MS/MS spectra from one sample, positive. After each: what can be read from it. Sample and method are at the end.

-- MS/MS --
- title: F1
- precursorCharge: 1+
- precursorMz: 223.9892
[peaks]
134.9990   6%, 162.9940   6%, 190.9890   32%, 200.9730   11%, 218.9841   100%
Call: Reads as metal adduct ion. tR 34 s.

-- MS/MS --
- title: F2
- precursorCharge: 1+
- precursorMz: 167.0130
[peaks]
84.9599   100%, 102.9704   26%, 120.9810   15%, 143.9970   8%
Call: Reads as inorganic or metal-containing ion. tR 32 s.

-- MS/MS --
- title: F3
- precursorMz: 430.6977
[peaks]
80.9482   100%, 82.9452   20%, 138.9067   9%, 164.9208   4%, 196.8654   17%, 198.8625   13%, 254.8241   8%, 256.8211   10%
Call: Reads as inorganic or metal-containing ion. tR 41 s.

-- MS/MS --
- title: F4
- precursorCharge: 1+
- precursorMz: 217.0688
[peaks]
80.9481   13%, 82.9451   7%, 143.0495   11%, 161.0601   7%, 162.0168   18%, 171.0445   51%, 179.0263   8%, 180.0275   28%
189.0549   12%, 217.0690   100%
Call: Ion formula probably C7H14NaO6+. This scan alone may not settle the call. tR 48 s.

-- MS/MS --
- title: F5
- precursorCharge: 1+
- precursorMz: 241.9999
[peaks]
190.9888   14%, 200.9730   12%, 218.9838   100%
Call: Reads as inorganic or metal-containing ion. tR 35 s.

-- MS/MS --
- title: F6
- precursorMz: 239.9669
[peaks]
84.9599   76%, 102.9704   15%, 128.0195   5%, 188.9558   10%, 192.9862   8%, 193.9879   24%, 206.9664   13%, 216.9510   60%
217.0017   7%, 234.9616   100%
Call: Reads as inorganic or metal-containing ion. tR 35 s.

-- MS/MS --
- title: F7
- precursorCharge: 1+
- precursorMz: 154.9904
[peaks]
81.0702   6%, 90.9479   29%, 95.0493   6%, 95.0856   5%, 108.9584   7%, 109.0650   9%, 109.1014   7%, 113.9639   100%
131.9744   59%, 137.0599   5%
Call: Reads as iron adduct ion (FeC4H7N2O+). tR 32 s.

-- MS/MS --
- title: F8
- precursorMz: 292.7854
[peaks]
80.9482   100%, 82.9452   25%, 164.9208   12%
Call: Reads as inorganic or metal-containing ion. tR 44 s.

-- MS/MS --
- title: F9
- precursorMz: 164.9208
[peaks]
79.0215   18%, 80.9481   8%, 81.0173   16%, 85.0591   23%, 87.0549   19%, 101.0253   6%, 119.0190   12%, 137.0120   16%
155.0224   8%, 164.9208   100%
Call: No formula scored well. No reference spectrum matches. tR 49 s.

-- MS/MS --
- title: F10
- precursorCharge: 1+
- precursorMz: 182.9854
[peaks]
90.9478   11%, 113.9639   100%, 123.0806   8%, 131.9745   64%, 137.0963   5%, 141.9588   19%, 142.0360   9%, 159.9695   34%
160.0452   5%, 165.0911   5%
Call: Reads as iron adduct ion (FeC5H7N2O2+). This scan alone may not settle the call. tR 33 s.

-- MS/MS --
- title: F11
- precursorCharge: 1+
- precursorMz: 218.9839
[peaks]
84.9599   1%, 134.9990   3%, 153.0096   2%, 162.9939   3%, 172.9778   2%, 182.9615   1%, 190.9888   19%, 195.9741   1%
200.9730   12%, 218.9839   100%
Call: Reads as inorganic or metal-containing ion. This scan alone may not settle the call. tR 35 s.

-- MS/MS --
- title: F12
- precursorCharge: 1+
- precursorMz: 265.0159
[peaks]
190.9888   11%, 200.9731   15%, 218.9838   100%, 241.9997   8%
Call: Reads as metal adduct ion. tR 36 s.

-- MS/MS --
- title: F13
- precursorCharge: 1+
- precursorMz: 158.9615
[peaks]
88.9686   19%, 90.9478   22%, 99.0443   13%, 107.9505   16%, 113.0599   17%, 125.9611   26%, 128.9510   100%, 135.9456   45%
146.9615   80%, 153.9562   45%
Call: Reads as inorganic or metal-containing ion. tR 32 s.

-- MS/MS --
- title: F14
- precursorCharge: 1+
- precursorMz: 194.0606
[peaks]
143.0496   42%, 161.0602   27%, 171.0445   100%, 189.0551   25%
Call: Reads as calcium adduct ion (CaC7H12N3O+). tR 52 s.

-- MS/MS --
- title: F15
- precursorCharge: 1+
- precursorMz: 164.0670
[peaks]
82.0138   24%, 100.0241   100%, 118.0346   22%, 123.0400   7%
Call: Reads as magnesium adduct ion (MgC6H10N3O+). tR 35 s.

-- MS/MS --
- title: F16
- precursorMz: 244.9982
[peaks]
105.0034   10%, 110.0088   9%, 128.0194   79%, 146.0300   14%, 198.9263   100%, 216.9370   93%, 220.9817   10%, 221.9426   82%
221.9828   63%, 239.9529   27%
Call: Reads as inorganic or metal-containing ion. tR 36 s.

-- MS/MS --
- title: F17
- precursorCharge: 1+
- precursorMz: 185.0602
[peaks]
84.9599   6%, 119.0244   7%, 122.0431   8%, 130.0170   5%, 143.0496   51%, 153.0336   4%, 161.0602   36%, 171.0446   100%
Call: Neutral losses: C2H2O to 143.0496. Candidate ion formulas, none certain: C12H9O2+, score 0.89. If C12H9O2+: peaks explained: 171.0446 C11H7O2+, 143.0496 C10H7O+. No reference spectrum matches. tR 50 s.

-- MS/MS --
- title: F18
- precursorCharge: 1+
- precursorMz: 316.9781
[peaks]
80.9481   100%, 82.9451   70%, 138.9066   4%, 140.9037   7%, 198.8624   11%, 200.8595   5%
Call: Reads as inorganic or metal-containing ion. tR 37 s.

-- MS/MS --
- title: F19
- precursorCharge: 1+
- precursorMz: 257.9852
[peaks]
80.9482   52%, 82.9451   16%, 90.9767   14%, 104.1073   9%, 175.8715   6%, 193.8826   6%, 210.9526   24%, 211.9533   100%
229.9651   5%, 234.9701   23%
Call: Reads as inorganic or metal-containing ion. tR 37 s.

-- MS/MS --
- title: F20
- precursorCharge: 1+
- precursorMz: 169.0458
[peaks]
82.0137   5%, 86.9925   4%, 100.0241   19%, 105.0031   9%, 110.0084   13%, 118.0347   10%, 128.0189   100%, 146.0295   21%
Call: Reads as magnesium adduct ion (MgC5H9N2O3+). tR 34 s.

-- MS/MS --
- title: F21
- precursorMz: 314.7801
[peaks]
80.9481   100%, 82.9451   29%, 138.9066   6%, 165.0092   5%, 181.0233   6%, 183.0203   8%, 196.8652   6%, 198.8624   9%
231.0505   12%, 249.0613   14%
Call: Reads as inorganic or metal-containing ion. This scan alone may not settle the call. tR 40 s.

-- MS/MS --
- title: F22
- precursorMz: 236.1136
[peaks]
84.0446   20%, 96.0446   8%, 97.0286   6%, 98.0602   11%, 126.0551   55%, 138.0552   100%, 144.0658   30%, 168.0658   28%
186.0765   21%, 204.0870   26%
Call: Likely Methyl 2-acetamido-2-deoxy-glucopyranoside, COC1OC(CO)C(O)C(O)C1NC(C)=O or a close isomer (C9H17NO6, [M+H]+). Likely class: Organooxygen compounds. tR 55 s.
Peak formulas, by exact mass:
- 84.0446 = C4H6NO+
- 96.0446 = C5H6NO+
- 97.0286 = C5H5O2+
- 98.0602 = C5H8NO+
- 126.0551 = C6H8NO2+
- 138.0552 = C7H8NO2+ (loss of C2H10O4)
- 144.0658 = C6H10NO3+ (loss of C3H8O3)
- 168.0658 = C8H10NO3+ (loss of CH8O3)
- 186.0765 = C8H12NO4+ (loss of CH6O2)
- 204.0870 = C8H14NO5+ (loss of CH4O)

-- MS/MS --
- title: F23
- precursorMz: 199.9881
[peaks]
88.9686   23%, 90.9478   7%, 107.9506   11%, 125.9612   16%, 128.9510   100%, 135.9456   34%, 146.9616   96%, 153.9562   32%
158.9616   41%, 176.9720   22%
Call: Reads as inorganic or metal-containing ion. tR 33 s.

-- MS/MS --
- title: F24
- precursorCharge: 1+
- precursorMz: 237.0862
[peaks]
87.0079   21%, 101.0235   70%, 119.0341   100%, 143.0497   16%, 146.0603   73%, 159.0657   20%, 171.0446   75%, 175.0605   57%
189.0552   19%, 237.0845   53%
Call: Low-mass fragments fit 159.0657 C7H11O4+, 119.0341 C4H7O4+, 101.0235 C4H5O3+, 87.0079 C3H3O3+. No formula scored well. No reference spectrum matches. tR 56 s.

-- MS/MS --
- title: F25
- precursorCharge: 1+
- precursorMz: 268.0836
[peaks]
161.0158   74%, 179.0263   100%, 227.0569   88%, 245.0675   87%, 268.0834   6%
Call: Reads as calcium adduct ion (CaC9H19NO4Na+). tR 43 s.

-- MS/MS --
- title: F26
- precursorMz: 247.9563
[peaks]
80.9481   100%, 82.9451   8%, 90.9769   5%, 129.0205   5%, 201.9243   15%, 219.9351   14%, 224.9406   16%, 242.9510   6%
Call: Reads as inorganic or metal-containing ion. tR 38 s.

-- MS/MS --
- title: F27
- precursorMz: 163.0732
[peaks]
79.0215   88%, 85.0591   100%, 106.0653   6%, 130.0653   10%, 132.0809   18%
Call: Low-mass fragments fit 106.0653 C7H8N+. No formula scored well. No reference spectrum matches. tR 53 s.

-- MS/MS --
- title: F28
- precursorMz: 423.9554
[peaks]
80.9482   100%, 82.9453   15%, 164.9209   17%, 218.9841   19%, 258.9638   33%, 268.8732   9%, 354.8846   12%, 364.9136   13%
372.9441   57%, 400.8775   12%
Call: Reads as inorganic or metal-containing ion. tR 36 s.

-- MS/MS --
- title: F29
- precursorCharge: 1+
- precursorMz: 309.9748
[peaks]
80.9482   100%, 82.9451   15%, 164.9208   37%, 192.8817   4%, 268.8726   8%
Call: Reads as inorganic or metal-containing ion. tR 37 s.

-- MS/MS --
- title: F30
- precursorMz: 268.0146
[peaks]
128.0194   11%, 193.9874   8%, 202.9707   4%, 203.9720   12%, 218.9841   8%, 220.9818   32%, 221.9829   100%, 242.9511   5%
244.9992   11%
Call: Reads as inorganic or metal-containing ion. tR 36 s.

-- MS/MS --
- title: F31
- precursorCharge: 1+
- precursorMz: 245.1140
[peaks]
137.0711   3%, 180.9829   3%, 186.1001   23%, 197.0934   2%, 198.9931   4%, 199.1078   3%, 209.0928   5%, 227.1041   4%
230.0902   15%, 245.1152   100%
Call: Neutral losses: H2O to 227.1041, 2 H2O to 209.0928, CH2O2 to 199.1078. Low-mass fragments fit 137.0711 C7H9N2O+. No formula scored well. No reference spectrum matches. tR 54 s.

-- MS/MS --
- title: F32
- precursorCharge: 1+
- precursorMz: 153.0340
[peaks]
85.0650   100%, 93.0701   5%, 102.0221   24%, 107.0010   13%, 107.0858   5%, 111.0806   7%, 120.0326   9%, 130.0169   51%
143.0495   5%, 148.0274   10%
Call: No formula scored well. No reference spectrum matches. tR 53 s.

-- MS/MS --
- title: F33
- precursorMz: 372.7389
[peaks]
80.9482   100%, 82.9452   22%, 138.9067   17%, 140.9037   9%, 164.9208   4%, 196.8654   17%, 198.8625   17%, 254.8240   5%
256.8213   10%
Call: Reads as inorganic or metal-containing ion. tR 41 s.

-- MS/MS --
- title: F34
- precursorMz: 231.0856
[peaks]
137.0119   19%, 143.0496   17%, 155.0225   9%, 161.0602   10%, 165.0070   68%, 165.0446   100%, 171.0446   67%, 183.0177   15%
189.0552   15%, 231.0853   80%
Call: Ion formula probably C9H12N4NaO2+. Another ion of the same compound would help confirm this. Some main peaks are unassigned, so the spectrum may be mixed. tR 51 s.

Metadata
Source given for the study: environmental samples
MS platform: Q Exactive
Study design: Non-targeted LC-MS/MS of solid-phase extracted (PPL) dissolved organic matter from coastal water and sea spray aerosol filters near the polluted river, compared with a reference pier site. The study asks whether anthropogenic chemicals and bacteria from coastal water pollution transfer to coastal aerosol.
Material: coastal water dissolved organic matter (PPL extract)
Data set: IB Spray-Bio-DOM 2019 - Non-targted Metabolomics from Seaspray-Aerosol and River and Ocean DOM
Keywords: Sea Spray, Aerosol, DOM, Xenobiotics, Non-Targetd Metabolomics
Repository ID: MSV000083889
